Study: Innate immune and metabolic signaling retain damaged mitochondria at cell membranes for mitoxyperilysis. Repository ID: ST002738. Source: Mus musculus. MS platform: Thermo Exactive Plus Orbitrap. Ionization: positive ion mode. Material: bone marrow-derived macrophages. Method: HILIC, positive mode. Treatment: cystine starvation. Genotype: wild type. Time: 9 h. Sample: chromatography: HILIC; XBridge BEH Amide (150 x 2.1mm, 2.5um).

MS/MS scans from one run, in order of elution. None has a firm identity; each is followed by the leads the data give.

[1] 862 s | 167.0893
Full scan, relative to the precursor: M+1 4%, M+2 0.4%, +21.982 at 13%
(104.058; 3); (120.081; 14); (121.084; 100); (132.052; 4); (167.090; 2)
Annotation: Ion formula C9H12NO2+; adduct and structure open. The selected precursor is its M+1 isotope peak.

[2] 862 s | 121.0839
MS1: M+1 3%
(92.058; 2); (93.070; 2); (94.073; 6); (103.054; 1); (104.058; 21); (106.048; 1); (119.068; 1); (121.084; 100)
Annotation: Ion formula C8H10N+; adduct and structure open. The selected precursor is its M+1 isotope peak.

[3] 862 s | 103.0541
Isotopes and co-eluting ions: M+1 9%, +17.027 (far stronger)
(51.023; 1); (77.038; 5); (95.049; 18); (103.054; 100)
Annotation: Ion formula C8H7+; adduct and structure open. May be an in-source fragment.

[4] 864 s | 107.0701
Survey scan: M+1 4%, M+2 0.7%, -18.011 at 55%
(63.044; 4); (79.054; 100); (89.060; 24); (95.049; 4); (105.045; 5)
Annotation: Ion formula C4H11O3+; adduct and structure open. Some main peaks are unassigned, so the spectrum may be mixed.

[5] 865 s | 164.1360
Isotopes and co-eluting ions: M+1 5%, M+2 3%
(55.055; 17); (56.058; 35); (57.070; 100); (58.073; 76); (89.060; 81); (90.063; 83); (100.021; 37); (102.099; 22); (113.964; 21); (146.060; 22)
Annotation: Not annotated.

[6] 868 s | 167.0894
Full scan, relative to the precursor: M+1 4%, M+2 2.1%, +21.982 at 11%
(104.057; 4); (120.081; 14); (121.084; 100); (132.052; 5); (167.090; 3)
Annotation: Ion formula C9H12NO2+; adduct and structure open. The selected precursor is its M+1 isotope peak.

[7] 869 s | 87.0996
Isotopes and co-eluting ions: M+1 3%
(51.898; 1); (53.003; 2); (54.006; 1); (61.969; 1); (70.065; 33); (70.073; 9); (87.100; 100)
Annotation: Likely formula C5H11N ([M+H]+, ion C5H12N+). The selected precursor is its M+1 isotope peak. Estimated probability 0.73.

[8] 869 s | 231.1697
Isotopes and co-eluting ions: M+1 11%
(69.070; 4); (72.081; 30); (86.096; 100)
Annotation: [M+H]+ of C11H22N2O3; a weak lead is H-Ile-Val-OH, CCC(C)C(N)C(=O)NC(C(=O)O)C(C)C or something close to it. Likely class: Carboxylic acids and derivatives. Estimated probability 0.52.
Assigned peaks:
86.096 C5H12N+
72.081 C4H10N+
69.070 C5H9+
Ranked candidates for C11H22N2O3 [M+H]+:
H-Ile-Val-OH, CCC(C)C(N)C(=O)NC(C(=O)O)C(C)C, p=0.52
Leucylvaline, CC(C)CC(N)C(=O)NC(C(=O)O)C(C)C, p=0.06
none of these, p=0.42

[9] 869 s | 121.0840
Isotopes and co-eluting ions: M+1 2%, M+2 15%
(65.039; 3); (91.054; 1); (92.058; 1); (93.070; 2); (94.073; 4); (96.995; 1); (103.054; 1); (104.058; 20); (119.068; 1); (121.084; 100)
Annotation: Ion formula C8H10N+; adduct and structure open. The selected precursor is its M+1 isotope peak.

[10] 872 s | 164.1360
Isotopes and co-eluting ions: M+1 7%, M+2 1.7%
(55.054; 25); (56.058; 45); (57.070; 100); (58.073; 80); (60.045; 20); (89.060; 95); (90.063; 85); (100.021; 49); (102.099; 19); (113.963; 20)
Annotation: No annotation.

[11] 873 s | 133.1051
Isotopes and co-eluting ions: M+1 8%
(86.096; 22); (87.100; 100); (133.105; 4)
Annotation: Ion formula C6H14NO2+; adduct and structure open. The selected precursor is its M+1 isotope peak.

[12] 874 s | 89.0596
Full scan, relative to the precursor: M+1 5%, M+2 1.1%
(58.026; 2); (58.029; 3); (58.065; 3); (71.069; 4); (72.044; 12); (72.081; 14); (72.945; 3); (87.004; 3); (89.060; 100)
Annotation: Ion formula C4H9O2+; adduct and structure open. Another ion of the same compound would help confirm this.

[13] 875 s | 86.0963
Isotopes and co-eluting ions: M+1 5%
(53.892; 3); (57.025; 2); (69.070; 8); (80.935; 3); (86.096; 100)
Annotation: Ion formula C5H12N+; adduct and structure open.

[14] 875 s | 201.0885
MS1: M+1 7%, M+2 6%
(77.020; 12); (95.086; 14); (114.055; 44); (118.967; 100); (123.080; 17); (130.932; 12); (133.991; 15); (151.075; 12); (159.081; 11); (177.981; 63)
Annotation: Fragments with one fitting formula: 123.080 C8H11O+, 114.055 C5H8NO2+, 95.086 C7H11+.

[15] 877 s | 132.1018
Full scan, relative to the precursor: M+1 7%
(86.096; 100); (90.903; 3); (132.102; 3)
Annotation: Likely formula C6H13NO2 ([M+H]+, ion C6H14NO2+). Estimated probability 0.72.
Assigned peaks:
132.102 precursor
86.096 C5H12N+
Ranked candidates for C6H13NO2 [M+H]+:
Isoleucine, CCC(C)C(N)C(=O)O, p=0.27
Leucine, CC(C)CC(N)C(=O)O, p=0.05
none of these, p=0.68

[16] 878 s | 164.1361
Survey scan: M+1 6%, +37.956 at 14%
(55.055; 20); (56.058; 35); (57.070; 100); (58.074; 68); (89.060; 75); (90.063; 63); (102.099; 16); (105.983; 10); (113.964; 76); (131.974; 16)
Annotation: Not annotated.

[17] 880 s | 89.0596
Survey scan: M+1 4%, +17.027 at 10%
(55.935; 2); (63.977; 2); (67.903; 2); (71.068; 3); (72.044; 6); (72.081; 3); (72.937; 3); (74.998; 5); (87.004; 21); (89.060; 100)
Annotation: Best ion formula, uncertain: C4H9O2+. Another ion of the same compound would help confirm this.

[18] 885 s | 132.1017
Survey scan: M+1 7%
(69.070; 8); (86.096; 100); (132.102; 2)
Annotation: [M+H]+ of C6H13NO2; a weak lead is Isoleucine, CCC(C)C(N)C(=O)O or something close to it. Likely class: Carboxylic acids and derivatives. Estimated probability 0.53.
Assigned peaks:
132.102 precursor
86.096 C5H12N+
69.070 C5H9+
Ranked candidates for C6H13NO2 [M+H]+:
Isoleucine, CCC(C)C(N)C(=O)O, p=0.53
Leucine, CC(C)CC(N)C(=O)O, p=0.09
Norleucine, CCCCC(N)C(=O)O, p=0.03
none of these, p=0.35

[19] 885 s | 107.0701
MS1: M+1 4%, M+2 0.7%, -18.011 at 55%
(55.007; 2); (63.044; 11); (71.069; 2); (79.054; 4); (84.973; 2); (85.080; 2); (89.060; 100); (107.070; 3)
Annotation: [M+H]+ of C4H10O3; a weak lead is Diethylene glycol, OCCOCCO or something close to it. Estimated probability 0.52.
Assigned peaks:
107.070 precursor
89.060 C4H9O2+
63.044 C2H7O2+
Ranked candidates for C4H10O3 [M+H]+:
Diethylene glycol, OCCOCCO, p=0.47
none of these, p=0.53

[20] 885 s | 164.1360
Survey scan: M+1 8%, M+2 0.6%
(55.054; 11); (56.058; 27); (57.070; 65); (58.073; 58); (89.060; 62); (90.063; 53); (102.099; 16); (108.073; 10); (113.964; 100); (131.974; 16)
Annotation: Precursor loses C4H8 to 108.073.

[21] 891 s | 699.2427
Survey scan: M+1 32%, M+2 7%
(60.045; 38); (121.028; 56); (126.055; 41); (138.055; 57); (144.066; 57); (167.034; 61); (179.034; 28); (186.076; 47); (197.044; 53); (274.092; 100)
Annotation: Best ion formula, uncertain: C27H43N2O19+. Estimated probability 0.64.
Assigned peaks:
274.092 C11H16NO7+
197.044 C9H9O5+
186.076 C8H12NO4+
179.034 C9H7O4+
167.034 C8H7O4+
144.066 C6H10NO3+
138.055 C7H8NO2+
126.055 C6H8NO2+
121.028 C7H5O2+
60.045 C2H6NO+

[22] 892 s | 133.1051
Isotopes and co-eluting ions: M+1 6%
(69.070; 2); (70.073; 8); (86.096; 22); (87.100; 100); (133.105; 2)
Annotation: Ion formula C6H14NO2+; adduct and structure open. The selected precursor is its M+1 isotope peak.

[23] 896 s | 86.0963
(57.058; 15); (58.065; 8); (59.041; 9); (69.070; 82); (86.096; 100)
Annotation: Likely formula C5H11N ([M+H]+, ion C5H12N+). Estimated probability 0.81.
Assigned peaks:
86.096 precursor
69.070 C5H9+
58.065 C3H8N+

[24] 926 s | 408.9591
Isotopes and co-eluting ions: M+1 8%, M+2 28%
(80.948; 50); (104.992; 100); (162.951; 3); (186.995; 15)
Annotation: Likely salt cluster ion: C8H12O8ClNa6+. Estimated probability 0.95.

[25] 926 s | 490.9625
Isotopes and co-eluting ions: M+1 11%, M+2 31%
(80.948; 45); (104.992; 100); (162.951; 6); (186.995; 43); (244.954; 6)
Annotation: Likely salt cluster ion: C10H15O10ClNa7+. Estimated probability 0.83.

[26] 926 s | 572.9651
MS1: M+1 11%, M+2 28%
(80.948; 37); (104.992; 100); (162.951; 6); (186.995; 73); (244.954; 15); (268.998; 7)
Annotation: Likely salt cluster ion: C12H18O12ClNa8+. Estimated probability 0.81.

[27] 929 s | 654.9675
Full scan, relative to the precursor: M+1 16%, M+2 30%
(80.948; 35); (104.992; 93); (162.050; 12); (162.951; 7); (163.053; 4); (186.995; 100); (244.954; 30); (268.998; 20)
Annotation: Likely salt cluster ion: C14H21O14ClNa9+. Estimated probability 0.92.

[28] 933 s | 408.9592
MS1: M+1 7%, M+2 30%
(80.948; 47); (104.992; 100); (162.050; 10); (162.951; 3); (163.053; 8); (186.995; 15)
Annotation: Likely salt cluster ion: C8H12O8ClNa6+. Estimated probability 0.95.

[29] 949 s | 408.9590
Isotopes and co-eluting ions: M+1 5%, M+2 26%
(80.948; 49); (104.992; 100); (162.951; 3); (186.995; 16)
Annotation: Likely salt cluster ion: C8H12O8ClNa6+. Estimated probability 0.95.

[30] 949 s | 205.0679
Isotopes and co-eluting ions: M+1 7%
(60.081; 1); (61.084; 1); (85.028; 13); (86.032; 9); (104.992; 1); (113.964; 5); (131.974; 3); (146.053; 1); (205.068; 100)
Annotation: Likely Mannitol, OCC(O)C(O)C(O)C(O)CO or a close isomer (C6H14O6, [M+Na]+).
